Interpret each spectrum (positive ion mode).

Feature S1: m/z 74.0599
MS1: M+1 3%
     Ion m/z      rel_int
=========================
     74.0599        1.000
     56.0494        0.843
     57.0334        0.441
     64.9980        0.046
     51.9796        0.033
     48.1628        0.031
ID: Composition C3H8NO+; not identified further. Possibly formed in the source. (p = 1.00). RT 773 s. Collision energy 50.
Fragment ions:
  56.0494 C3H6N+ loss of H2O
  57.0334 C3H5O+ loss of NH3
  74.0599 C3H8NO+ (precursor)

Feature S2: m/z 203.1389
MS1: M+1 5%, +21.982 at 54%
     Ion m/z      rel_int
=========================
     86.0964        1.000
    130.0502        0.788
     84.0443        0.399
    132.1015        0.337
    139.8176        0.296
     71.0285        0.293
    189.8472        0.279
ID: Ion C9H19N2O3+, likely [M+H]+ of C9H18N2O3; structure open. Class: Carboxylic acids and derivatives. (p = 0.82). RT 772 s. Collision energy 50.
Fragment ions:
  84.0443 C4H6NO+
  86.0964 C5H12N+
  130.0502 C5H8NO3+ loss of C4H11N
  132.1015 C6H14NO2+ loss of C3H5NO

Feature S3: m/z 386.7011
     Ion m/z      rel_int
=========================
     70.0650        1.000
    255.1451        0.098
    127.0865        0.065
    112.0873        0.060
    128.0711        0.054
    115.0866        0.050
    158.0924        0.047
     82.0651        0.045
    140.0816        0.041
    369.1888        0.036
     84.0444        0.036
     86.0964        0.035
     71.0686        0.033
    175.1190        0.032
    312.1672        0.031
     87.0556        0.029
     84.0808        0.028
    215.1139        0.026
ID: Fragments with one fitting formula: 127.0865 C6H11N2O+, 70.0650 C4H8N+. The spectrum may be mixed. RT 776 s. Collision energy 50.

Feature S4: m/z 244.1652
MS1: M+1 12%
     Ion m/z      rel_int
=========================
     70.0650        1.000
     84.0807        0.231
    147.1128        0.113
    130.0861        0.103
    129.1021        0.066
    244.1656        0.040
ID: Tentatively Lysylproline, NCCCCC(N)C(=O)N1CCCC1C(=O)O or a related isomer (C11H21N3O3, [M+H]+). Class: Carboxylic acids and derivatives. (p = 0.50). RT 770 s. Collision energy 50.
Chance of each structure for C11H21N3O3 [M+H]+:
  Lysylproline, NCCCCC(N)C(=O)N1CCCC1C(=O)O (0.17)
  prolyllysine, NCCCCC(NC(=O)C1CCCN1)C(=O)O (0.14)
  something else (0.69)
Fragment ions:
  70.0650 C4H8N+
  84.0807 C5H10N+
  129.1021 C6H13N2O+
  130.0861 C6H12NO2+
  147.1128 C6H15N2O2+ loss of C5H7NO
  244.1656 C11H22N3O3+ (precursor)

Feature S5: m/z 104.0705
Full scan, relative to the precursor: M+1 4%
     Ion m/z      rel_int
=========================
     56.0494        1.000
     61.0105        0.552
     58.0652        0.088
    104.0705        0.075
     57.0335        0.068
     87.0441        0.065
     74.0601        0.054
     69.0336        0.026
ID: Ion C4H10NO2+, likely [M+H]+ of C4H9NO2; structure open. (p = 0.86). RT 776 s. Collision energy 50.
Chance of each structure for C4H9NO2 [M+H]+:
  (3-aminooxetan-3-yl)methanol, NC1(CO)COC1 (0.11)
  something else (0.89)
Fragment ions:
  56.0494 C3H6N+ loss of CH4O2
  57.0335 C3H5O+ loss of CH5NO
  58.0652 C3H8N+ loss of CH2O2
  74.0601 C3H8NO+ loss of CH2O
  87.0441 C4H7O2+ loss of NH3
  104.0705 C4H10NO2+ (precursor)

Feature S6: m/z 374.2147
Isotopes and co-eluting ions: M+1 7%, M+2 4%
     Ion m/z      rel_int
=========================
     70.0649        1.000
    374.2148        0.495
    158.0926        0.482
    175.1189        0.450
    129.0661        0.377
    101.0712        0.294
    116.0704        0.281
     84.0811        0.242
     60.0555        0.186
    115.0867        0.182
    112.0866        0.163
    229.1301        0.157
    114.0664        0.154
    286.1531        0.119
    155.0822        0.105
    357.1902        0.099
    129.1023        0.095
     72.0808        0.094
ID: Ion C14H28N7O5+, likely [M+H]+ of C14H27N7O5; structure open. (p = 0.84). RT 774 s. Collision energy 50.
Fragment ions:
  70.0649 C4H8N+
  72.0808 C4H10N+
  84.0811 C5H10N+
  101.0712 C4H9N2O+
  112.0866 C5H10N3+
  114.0664 C4H8N3O+
  115.0867 C5H11N2O+
  116.0704 C5H10NO2+
  129.0661 C5H9N2O2+
  129.1023 C6H13N2O+
  155.0822 C7H11N2O2+
  158.0926 C6H12N3O2+
  175.1189 C6H15N4O2+
  229.1301 C9H17N4O3+
  286.1531 C14H18N6O+•
  374.2148 C14H28N7O5+ (precursor)

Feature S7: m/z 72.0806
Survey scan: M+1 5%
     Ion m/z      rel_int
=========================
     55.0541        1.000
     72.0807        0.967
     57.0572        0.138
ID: Composition C4H10N+; not identified further. Possibly formed in the source. (p = 1.00). RT 775 s. Collision energy 50.
Fragment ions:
  55.0541 C4H7+ loss of NH3
  72.0807 C4H10N+ (precursor)

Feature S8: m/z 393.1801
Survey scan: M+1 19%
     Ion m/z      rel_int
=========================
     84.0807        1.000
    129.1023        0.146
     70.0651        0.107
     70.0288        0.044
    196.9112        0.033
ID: Tentatively Lys-Met-Asp, CSCCC(NC(=O)C(N)CCCCN)C(=O)NC(CC(=O)O)C(=O)O or a related isomer (C15H28N4O6S, [M+H]+). (p = 0.51). RT 772 s. Collision energy 50.
Fragment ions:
  70.0288 C3H4NO+
  70.0651 C4H8N+
  84.0807 C5H10N+
  129.1023 C6H13N2O+

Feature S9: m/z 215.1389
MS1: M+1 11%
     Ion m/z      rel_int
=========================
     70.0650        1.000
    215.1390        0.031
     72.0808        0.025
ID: [M+H]+ of C10H18N2O3; probably H-Pro-Val-OH, CC(C)C(NC(=O)C1CCCN1)C(=O)O or a near isomer. (p = 0.78). RT 773 s. Collision energy 50.
Chance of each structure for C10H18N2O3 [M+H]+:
  H-Pro-Val-OH, CC(C)C(NC(=O)C1CCCN1)C(=O)O (0.78)
  something else (0.22)
Fragment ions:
  70.0650 C4H8N+
  215.1390 C10H19N2O3+ (precursor)

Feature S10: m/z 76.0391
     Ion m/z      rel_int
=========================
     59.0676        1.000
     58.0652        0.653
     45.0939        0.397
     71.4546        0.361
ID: Ion formula probably C2H6NO2+. Much of the strong signal is not assigned to this ion. RT 770 s. Collision energy 50.

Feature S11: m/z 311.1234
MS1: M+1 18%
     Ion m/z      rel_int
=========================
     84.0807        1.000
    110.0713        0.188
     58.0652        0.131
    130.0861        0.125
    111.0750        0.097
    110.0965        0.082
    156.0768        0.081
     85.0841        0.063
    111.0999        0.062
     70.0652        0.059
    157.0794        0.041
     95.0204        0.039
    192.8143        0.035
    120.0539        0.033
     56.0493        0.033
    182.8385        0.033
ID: Fragments with one fitting formula: 156.0768 C6H10N3O2+, 130.0861 C6H12NO2+, 110.0965 C7H12N+, 110.0713 C5H8N3+, 84.0807 C5H10N+, 70.0652 C4H8N+, 58.0652 C3H8N+. Ranked ion formulas (unconfirmed): C14H19N2O6+ 0.45. RT 776 s. Collision energy 50.

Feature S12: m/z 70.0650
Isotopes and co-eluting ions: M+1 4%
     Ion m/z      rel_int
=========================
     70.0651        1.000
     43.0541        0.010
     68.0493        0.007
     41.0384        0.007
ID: Composition C4H8N+; not identified further. (p = 0.99). RT 771 s. Collision energy 50.
Fragment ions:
  41.0384 C3H5+ loss of CH3N
  43.0541 C3H7+ loss of HCN
  70.0651 C4H8N+ (precursor)

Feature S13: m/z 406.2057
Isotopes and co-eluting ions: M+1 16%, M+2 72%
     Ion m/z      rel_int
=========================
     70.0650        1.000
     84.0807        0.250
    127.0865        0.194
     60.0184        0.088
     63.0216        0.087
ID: Fragments with one fitting formula: 127.0865 C6H11N2O+, 84.0807 C5H10N+, 70.0650 C4H8N+. RT 770 s. Collision energy 50.

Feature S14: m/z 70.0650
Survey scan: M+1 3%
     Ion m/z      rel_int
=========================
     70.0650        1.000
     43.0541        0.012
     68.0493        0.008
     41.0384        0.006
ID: Composition C4H8N+; not identified further. (p = 0.99). RT 775 s. Collision energy 50.
Fragment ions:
  41.0384 C3H5+ loss of CH3N
  43.0541 C3H7+ loss of HCN
  70.0650 C4H8N+ (precursor)

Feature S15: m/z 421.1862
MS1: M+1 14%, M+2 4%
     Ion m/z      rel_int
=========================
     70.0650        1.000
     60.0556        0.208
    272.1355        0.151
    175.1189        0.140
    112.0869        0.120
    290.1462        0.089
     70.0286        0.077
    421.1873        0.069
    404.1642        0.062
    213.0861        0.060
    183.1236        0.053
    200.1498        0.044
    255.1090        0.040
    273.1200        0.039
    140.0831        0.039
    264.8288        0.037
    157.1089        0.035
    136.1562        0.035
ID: Tentatively Arg-Asp-Met, CSCCC(NC(=O)C(CC(=O)O)NC(=O)C(N)CCCN=C(N)N)C(=O)O or a related isomer (C15H28N6O6S, [M+H]+). Class: Polypeptides. (p = 0.58). RT 772 s. Collision energy 50.
Chance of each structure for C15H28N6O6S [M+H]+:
  Arg-Asp-Met, CSCCC(NC(=O)C(CC(=O)O)NC(=O)C(N)CCCN=C(N)N)C(=O)O (0.58)
  something else (0.42)
Fragment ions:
  70.0286 C3H4NO+
  70.0650 C4H8N+
  112.0869 C5H10N3+
  175.1189 C6H15N4O2+
  183.1236 C8H15N4O+
  200.1498 C8H18N5O+
  213.0861 C9H13N2O4+
  272.1355 C10H18N5O4+
  290.1462 C10H20N5O5+
  421.1873 C15H29N6O6S+ (precursor)

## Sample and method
Organism or sample type: Escherichia coli
Mass spectrometer: Thermo Orbitrap Exploris 240
Strain: clinical isolate
Time: 2 h
Material: culture supernatant
Dose: 4x MIC
Data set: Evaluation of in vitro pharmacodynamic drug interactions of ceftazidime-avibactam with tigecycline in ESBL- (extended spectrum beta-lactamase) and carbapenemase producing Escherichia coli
